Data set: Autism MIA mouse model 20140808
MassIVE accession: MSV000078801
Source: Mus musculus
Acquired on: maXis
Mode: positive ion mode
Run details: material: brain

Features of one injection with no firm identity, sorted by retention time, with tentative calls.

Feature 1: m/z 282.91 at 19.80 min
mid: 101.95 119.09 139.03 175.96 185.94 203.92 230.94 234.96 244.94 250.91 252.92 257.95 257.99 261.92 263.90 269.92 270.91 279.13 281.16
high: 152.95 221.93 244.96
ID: Reads as inorganic or metal-containing ion. Estimated probability 0.65.

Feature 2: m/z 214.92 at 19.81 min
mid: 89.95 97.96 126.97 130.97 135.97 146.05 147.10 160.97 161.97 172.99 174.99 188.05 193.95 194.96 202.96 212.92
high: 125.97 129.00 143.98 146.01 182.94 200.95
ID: Reads as inorganic or metal-containing ion. Estimated probability 0.65.

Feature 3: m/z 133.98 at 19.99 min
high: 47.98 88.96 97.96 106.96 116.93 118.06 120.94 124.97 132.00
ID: Reads as inorganic or metal-containing ion. Estimated probability 0.80.

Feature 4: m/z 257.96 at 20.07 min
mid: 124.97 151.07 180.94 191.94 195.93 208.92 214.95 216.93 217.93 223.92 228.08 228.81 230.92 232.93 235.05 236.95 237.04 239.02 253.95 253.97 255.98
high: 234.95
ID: Reads as inorganic or metal-containing ion. Estimated probability 0.65.

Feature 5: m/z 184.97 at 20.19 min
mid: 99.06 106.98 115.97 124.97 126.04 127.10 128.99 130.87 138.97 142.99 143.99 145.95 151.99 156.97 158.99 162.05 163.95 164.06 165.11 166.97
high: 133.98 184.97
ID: Reads as inorganic or metal-containing ion. Estimated probability 0.65.

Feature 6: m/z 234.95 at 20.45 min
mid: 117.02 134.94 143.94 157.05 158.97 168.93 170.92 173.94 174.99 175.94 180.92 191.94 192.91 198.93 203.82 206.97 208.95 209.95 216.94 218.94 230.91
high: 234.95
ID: Reads as inorganic or metal-containing ion. Estimated probability 0.65.

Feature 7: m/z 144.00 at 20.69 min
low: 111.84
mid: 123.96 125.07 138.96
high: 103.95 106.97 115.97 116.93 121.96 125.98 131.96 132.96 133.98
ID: Reads as inorganic or metal-containing ion. Estimated probability 0.65.

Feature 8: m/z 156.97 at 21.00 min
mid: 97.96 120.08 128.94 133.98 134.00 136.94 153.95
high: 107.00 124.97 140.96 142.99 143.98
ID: Reads as inorganic or metal-containing ion. Estimated probability 0.65.

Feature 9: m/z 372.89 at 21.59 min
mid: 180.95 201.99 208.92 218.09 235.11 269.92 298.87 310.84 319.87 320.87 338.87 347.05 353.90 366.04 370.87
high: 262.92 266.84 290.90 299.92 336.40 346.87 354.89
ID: Reads as inorganic or metal-containing ion. Estimated probability 0.65.

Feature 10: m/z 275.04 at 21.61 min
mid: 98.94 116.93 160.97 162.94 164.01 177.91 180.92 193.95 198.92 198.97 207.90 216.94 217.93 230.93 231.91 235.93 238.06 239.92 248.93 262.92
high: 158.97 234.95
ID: Reads as inorganic or metal-containing ion. Estimated probability 0.65.

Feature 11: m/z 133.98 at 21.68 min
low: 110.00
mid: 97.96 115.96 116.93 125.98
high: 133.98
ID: Reads as inorganic or metal-containing ion. Estimated probability 0.65.

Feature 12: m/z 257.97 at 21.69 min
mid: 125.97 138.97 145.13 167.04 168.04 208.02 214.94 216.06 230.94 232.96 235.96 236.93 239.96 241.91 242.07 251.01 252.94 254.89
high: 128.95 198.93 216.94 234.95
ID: Reads as inorganic or metal-containing ion. Estimated probability 0.65.

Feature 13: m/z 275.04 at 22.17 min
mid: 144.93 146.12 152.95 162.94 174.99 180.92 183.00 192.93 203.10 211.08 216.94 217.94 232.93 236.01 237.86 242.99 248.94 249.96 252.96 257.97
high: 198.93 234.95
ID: Reads as inorganic or metal-containing ion. Estimated probability 0.65.

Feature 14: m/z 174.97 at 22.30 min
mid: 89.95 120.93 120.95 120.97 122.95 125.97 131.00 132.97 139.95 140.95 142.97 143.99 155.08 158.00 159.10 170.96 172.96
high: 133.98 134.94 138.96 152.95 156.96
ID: Reads as inorganic or metal-containing ion. Estimated probability 0.65.

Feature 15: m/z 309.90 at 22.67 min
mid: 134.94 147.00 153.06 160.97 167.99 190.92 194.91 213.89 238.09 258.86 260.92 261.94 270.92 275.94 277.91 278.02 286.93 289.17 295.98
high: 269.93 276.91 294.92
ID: Reads as inorganic or metal-containing ion. Estimated probability 0.65.
